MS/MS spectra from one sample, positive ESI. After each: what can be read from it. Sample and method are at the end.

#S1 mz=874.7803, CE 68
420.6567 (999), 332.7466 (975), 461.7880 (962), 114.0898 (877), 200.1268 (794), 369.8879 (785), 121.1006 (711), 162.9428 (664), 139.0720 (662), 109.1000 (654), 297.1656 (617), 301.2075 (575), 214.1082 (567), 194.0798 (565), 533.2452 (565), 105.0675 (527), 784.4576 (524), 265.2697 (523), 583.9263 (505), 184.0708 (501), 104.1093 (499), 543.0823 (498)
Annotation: By mass alone: 121.1006 C9H13+, 109.1000 C8H13+. Eluted at 16.1 min.

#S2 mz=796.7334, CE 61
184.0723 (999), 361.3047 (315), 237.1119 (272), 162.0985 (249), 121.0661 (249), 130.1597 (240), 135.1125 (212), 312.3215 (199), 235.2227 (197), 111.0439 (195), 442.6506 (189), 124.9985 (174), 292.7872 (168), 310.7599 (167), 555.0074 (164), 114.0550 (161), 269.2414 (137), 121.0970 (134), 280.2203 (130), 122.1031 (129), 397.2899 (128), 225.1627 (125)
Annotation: By mass alone: 114.0550 C5H8NO2+, 111.0439 C6H7O2+. Eluted at 16.1 min.

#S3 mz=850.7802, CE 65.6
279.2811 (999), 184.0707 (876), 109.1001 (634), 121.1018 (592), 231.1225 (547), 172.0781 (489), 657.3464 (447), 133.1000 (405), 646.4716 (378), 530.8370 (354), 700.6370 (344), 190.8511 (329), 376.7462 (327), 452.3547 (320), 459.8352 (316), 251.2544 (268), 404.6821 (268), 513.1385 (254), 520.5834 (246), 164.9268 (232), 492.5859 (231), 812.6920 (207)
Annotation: By mass alone: 133.1000 C10H13+, 109.1001 C8H13+. Eluted at 16.3 min.

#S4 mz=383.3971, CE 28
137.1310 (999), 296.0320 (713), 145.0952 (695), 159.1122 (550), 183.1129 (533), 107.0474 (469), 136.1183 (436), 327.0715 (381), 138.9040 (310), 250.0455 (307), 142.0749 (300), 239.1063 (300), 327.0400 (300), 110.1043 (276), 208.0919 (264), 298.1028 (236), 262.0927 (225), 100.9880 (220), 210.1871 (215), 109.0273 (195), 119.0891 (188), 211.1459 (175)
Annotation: By mass alone: 159.1122 C7H15N2O2+, 137.1310 C10H17+. Eluted at 16.4 min.

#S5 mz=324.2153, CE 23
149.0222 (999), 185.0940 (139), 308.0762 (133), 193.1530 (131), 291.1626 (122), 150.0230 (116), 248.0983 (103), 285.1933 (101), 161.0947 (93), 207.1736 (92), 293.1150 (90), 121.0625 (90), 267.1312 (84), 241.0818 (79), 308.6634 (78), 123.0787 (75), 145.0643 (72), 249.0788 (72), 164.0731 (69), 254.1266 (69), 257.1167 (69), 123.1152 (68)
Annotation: Tentative composition C18H30NO4+. Likely class: Benzene and substituted derivatives. Estimated probability 0.89. Eluted at 16.6 min.
Fragment ions: 207.1736 = C14H23O+; 161.0947 = C11H13O+; 149.0222 = C8H5O3+; 145.0643 = C10H9O+; 123.1152 = C9H15+

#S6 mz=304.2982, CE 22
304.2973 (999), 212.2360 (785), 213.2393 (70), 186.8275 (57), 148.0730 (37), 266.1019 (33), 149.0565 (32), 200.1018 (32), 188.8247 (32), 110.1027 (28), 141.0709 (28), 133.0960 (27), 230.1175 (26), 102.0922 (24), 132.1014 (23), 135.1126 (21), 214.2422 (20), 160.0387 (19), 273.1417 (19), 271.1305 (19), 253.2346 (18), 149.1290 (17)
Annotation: [M]+ of C21H38N; a weak lead is Benzododecinium, CCCCCCCCCCCC[N+](C)(C)Cc1ccccc1 or something close to it. Likely class: Benzene and substituted derivatives. Estimated probability 0.69. Eluted at 16.8 min.
Ranked candidates for C21H38N [M]+: 34% Benzododecinium, CCCCCCCCCCCC[N+](C)(C)Cc1ccccc1; 66% something else
Fragment ions: 304.2973 = C21H38N+ (precursor); 212.2360 = C14H30N+ (loss of C7H8)

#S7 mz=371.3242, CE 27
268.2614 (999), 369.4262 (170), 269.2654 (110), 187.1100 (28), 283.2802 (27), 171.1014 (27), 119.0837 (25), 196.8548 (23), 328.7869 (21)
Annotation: The ion is C21H43N2O3+. This scan alone may not settle the call. Estimated probability 0.97. Eluted at 17.0 min.
Fragment ions: 268.2614 = C17H34NO+

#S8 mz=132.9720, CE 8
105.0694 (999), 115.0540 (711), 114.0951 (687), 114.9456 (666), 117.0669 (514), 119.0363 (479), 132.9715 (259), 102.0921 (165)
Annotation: Unknown. Eluted at 17.0 min.

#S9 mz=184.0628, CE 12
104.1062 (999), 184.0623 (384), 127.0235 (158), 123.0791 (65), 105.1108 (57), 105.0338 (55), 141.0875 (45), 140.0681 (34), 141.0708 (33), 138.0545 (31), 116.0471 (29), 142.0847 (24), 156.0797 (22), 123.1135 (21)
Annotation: Mass differences fit SO3 to 104.1062. By mass alone: 104.1062 C5H14NO+. Candidate ion formulas, none certain: C5H14NO4S+ 0.11. Eluted at 17.1 min.

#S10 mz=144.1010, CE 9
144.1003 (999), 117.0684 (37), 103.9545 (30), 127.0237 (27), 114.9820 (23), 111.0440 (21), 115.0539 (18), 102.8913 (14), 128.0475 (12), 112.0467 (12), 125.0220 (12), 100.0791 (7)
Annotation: The ion is C7H14NO2+. This scan alone may not settle the call. Eluted at 17.2 min.

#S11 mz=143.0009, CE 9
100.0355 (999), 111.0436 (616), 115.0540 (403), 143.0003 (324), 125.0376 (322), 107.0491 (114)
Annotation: No confident match or formula. Eluted at 19.9 min.

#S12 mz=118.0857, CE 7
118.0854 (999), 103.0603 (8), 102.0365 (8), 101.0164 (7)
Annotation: The ion is C5H12NO2+. Eluted at 20.4 min.

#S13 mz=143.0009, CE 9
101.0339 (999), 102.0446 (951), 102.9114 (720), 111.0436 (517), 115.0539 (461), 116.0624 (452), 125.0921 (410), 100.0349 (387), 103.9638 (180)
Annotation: Unassigned. Eluted at 22.6 min.

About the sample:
Sample origin: Homo sapiens
Mass spectrometer: Agilent 6550 QTOF
Sample: method: RPLC positive mode; clinical group: unexplained infertility; material: follicular fluid; sample source: Follicular fluid; fertility status: UI
Project: Dysregulated Follicular Fluid Metabolism in Women with Unexplained Infertility
